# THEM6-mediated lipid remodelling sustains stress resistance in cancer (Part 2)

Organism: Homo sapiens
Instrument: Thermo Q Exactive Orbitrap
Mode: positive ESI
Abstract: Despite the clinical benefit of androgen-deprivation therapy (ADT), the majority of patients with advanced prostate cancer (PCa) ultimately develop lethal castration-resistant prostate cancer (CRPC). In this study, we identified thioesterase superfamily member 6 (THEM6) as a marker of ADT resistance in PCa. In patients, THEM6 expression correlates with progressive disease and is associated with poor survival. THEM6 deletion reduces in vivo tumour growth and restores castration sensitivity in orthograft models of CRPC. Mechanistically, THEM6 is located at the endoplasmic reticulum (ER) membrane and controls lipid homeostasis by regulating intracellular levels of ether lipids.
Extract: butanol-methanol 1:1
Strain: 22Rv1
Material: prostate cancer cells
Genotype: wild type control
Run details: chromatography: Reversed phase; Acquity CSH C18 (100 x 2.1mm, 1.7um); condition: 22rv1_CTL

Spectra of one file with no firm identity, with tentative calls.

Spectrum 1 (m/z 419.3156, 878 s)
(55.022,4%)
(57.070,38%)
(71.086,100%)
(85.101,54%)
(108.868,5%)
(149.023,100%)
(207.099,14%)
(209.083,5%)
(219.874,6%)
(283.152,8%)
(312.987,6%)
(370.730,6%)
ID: Ranked ion formulas (unconfirmed): C26H43O4+, score 0.68. The first would be C26H42O4 as [M+H]+. Assuming C26H43O4+: assigned ions: 149.023 C8H5O3+, 85.101 C6H13+, 71.086 C5H11+, 57.070 C4H9+. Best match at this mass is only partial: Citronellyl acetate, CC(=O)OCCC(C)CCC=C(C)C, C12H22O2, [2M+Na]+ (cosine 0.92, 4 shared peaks).

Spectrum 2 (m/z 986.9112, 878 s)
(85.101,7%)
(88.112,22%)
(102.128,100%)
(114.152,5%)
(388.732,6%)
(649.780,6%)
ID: Best ion formula, uncertain: C63H120NO6+. Likely class: Glycerolipids.
Assigned peaks: m/z 85.101 C6H13+

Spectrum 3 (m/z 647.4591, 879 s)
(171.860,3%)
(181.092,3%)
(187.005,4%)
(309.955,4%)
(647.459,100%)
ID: Best ion formula, uncertain: C42H64O3P+. This scan alone may not settle the call.

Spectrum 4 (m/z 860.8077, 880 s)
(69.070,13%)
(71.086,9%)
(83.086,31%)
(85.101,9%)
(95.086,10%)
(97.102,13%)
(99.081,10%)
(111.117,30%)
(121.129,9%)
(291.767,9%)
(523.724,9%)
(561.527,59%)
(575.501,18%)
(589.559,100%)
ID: Composition C55H106NO5+; not identified further. Likely class: Glycerolipids.
Assigned peaks: m/z 561.527 C37H69O3+; m/z 111.117 C8H15+; m/z 99.081 C6H11O+; m/z 97.102 C7H13+; m/z 95.086 C7H11+; m/z 85.101 C6H13+; m/z 83.086 C6H11+; m/z 71.086 C5H11+; m/z 69.070 C5H9+

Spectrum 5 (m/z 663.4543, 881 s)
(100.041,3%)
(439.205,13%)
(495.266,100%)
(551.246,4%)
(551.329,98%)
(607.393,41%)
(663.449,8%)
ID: Likely Tris(2,4-di-tert-butylphenyl)phosphate, CC(C)(C)c1ccc(OP(=O)(Oc2ccc(C(C)(C)C)cc2C(C)(C)C)Oc2ccc(C(C)(C)C)cc2C(C)(C)C)c(C(C)(C)C)c1 (C42H63O4P, [M+H]+). Likely class: Organic phosphoric acids and derivatives.
Assigned peaks: m/z 663.449 C42H64O4P+ precursor; m/z 607.393 C38H56O4P+ (C4H8 lost); m/z 551.329 C34H48O4P+; m/z 495.266 C30H40O4P+; m/z 439.205 C26H32O4P+
Structure candidates for C42H63O4P [M+H]+, most likely first: 0.80 Tris(2,4-di-tert-butylphenyl)phosphate, CC(C)(C)c1ccc(OP(=O)(Oc2ccc(C(C)(C)C)cc2C(C)(C)C)Oc2ccc(C(C)(C)C)cc2C(C)(C)C)c(C(C)(C)C)c1; 0.04 tris(3,5-ditert-butylphenyl) phosphate, CC(C)(C)c1cc(OP(=O)(Oc2cc(C(C)(C)C)cc(C(C)(C)C)c2)Oc2cc(C(C)(C)C)cc(C(C)(C)C)c2)cc(C(C)(C)C)c1; 0.16 something else

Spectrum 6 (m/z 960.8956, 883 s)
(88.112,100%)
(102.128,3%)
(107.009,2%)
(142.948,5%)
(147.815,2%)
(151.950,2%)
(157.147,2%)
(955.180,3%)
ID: Best ion formula, uncertain: C61H118NO6+. Likely class: Glycerolipids.

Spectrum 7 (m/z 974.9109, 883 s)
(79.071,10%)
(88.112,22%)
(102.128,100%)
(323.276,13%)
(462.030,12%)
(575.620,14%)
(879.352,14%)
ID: Best ion formula, uncertain: C62H120NO6+. Likely class: Glycerolipids.

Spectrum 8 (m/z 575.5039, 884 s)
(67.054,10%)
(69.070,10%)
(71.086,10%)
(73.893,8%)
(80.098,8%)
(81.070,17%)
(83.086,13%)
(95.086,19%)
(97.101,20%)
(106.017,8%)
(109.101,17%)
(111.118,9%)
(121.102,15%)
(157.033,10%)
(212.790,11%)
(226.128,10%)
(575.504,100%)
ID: Composition C37H67O4+; not identified further.
Assigned peaks: m/z 575.504 C37H67O4+ precursor; m/z 121.102 C9H13+; m/z 111.118 C8H15+; m/z 109.101 C8H13+; m/z 97.101 C7H13+; m/z 95.086 C7H11+; m/z 83.086 C6H11+; m/z 81.070 C6H9+; m/z 71.086 C5H11+; m/z 69.070 C5H9+; m/z 67.054 C5H7+

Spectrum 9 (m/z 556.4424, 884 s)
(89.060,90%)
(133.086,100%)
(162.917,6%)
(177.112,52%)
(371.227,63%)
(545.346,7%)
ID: [M+NH4]+ of C28H58O9; probably Octaethylene glycol monododecyl ether, CCCCCCCCCCCCOCCOCCOCCOCCOCCOCCOCCOCCO or a near isomer. Likely class: Organooxygen compounds.
Assigned peaks: m/z 371.227 C16H35O9+; m/z 177.112 C8H17O4+; m/z 133.086 C6H13O3+; m/z 89.060 C4H9O2+
Structure candidates for C28H58O9 [M+NH4]+, most likely first: 0.75 Octaethylene glycol monododecyl ether, CCCCCCCCCCCCOCCOCCOCCOCCOCCOCCOCCOCCO; 0.25 something else

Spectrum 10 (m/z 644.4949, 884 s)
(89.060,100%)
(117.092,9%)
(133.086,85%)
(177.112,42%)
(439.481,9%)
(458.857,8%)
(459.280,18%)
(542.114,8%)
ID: Likely formula C32H66O11 ([M+NH4]+, ion C32H70NO11+). Likely class: Organooxygen compounds.
Assigned peaks: m/z 459.280 C20H43O11+; m/z 177.112 C8H17O4+; m/z 133.086 C6H13O3+; m/z 117.092 C6H13O2+; m/z 89.060 C4H9O2+
Structure candidates for C32H66O11 [M+NH4]+, most likely first: 0.37 CCCCCCCCCCCCOCCOCCOCCOCCOCCOCCOCCOCCOCCOCCO; 0.06 CC(C)CC(C)CC(CC(C)C)OCCOCCOCCOCCOCCOCCOCCOCCOCCOCCO; 0.04 CCCCCCCCCCC(C)OCCOCCOCCOCCOCCOCCOCCOCCOCCOCCO (in silico); 0.53 something else

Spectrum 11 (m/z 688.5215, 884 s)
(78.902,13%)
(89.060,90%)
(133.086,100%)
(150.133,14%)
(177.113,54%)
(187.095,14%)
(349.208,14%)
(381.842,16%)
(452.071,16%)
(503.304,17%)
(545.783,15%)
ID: Likely formula C34H70O12 ([M+NH4]+, ion C34H74NO12+). Likely class: Organooxygen compounds.
Assigned peaks: m/z 503.304 C22H47O12+; m/z 177.113 C8H17O4+; m/z 133.086 C6H13O3+; m/z 89.060 C4H9O2+
Structure candidates for C34H70O12 [M+NH4]+, most likely first: 0.36 CCCCCCCCCCCCOCCOCCOCCOCCOCCOCCOCCOCCOCCOCCOCCO; 0.04 CCCCCCCCCCC(C)OCCOCCOCCOCCOCCOCCOCCOCCOCCOCCOCCO (in silico); 0.60 something else

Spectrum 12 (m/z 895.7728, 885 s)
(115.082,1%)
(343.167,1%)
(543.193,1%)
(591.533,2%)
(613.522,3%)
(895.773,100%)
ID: Best ion formula, uncertain: C56H104NaO6+. Likely class: Glycerolipids.
Assigned peaks: m/z 895.773 C56H104NaO6+ precursor; m/z 613.522 C40H69O4+

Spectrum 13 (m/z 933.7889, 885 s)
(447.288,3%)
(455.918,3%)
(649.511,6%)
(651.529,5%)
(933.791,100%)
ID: Composition C59H106NaO6+; not identified further. This ion alone may not settle the call.

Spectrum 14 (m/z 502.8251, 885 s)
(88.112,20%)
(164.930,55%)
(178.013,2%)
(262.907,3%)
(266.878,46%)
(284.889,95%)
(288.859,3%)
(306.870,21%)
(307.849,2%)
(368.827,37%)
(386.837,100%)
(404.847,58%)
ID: Reads as inorganic or metal-containing ion.

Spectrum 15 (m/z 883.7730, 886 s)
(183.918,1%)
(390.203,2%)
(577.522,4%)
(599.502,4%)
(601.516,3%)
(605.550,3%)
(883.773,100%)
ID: Best ion formula, uncertain: C55H104NaO6+.
Assigned peaks: m/z 883.773 C55H104NaO6+ precursor; m/z 601.516 C37H70NaO4+; m/z 599.502 C37H68NaO4+; m/z 577.522 C37H69O4+

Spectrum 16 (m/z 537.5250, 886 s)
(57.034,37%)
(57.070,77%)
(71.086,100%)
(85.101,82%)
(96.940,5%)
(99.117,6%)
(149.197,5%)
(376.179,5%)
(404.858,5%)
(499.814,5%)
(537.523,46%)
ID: Best ion formula, uncertain: C35H69O3+.
Assigned peaks: m/z 537.523 C35H69O3+ precursor; m/z 99.117 C7H15+; m/z 85.101 C6H13+; m/z 71.086 C5H11+; m/z 57.070 C4H9+; m/z 57.034 C3H5O+

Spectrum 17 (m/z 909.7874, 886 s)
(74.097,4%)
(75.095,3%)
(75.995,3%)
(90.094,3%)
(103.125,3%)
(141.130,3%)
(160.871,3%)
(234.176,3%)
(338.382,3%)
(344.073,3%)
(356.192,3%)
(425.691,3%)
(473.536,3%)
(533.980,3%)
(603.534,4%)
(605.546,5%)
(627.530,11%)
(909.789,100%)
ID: Composition C57H106NaO6+; not identified further. This scan alone may not settle the call.

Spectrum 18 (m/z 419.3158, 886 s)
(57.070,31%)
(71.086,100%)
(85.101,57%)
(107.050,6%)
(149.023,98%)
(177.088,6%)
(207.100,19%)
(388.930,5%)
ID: Ranked ion formulas (unconfirmed): C26H43O4+, score 0.86. Assuming C26H43O4+: fragments: 149.023 C8H5O3+, 107.050 C7H7O+, 85.101 C6H13+, 71.086 C5H11+, 57.070 C4H9+. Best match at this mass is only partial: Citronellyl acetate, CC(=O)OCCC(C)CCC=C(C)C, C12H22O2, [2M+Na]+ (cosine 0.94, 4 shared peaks).

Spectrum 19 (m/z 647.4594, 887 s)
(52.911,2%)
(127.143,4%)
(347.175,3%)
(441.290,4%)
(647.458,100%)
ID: Likely Irgafos 168, CC(C)(C)c1ccc(OP(Oc2ccc(C(C)(C)C)cc2C(C)(C)C)Oc2ccc(C(C)(C)C)cc2C(C)(C)C)c(C(C)(C)C)c1 (C42H63O3P, [M+H]+).

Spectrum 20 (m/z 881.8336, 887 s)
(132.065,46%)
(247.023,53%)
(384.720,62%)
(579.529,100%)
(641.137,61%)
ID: Best ion formula, uncertain: C54H109N2O6+. This scan alone may not settle the call.

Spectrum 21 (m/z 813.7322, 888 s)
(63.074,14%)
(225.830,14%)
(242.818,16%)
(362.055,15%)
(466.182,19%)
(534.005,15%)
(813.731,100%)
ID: Composition C51H98NaO5+; not identified further. This ion alone may not settle the call.

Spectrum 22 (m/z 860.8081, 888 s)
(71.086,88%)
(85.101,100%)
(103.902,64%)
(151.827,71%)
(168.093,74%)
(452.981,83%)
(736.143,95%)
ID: Best ion formula, uncertain: C55H106NO5+.

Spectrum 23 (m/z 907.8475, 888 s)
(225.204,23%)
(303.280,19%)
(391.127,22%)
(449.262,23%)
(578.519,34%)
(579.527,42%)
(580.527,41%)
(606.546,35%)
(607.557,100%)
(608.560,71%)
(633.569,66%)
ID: Best ion formula, uncertain: C56H111N2O6+. This ion alone may not settle the call.
Assigned peaks: m/z 633.569 C40H75NO4+•; m/z 608.560 C38H74NO4+; m/z 606.546 C38H72NO4+; m/z 303.280 C20H35N2+

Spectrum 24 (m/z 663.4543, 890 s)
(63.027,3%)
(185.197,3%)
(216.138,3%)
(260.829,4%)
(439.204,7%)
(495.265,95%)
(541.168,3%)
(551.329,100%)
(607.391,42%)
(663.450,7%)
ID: Likely Tris(2,4-di-tert-butylphenyl)phosphate, CC(C)(C)c1ccc(OP(=O)(Oc2ccc(C(C)(C)C)cc2C(C)(C)C)Oc2ccc(C(C)(C)C)cc2C(C)(C)C)c(C(C)(C)C)c1 (C42H63O4P, [M+H]+). Likely class: Organic phosphoric acids and derivatives.
Assigned peaks: m/z 663.450 C42H64O4P+ precursor; m/z 607.391 C38H56O4P+ (C4H8 lost); m/z 551.329 C34H48O4P+; m/z 495.265 C30H40O4P+; m/z 439.204 C26H32O4P+
Structure candidates for C42H63O4P [M+H]+, most likely first: 0.80 Tris(2,4-di-tert-butylphenyl)phosphate, CC(C)(C)c1ccc(OP(=O)(Oc2ccc(C(C)(C)C)cc2C(C)(C)C)Oc2ccc(C(C)(C)C)cc2C(C)(C)C)c(C(C)(C)C)c1; 0.04 tris(3,5-ditert-butylphenyl) phosphate, CC(C)(C)c1cc(OP(=O)(Oc2cc(C(C)(C)C)cc(C(C)(C)C)c2)Oc2cc(C(C)(C)C)cc(C(C)(C)C)c2)cc(C(C)(C)C)c1; 0.16 something else

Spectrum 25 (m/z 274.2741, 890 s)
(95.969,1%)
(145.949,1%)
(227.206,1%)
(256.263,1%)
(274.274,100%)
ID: Best ion formula, uncertain: C16H36NO2+.
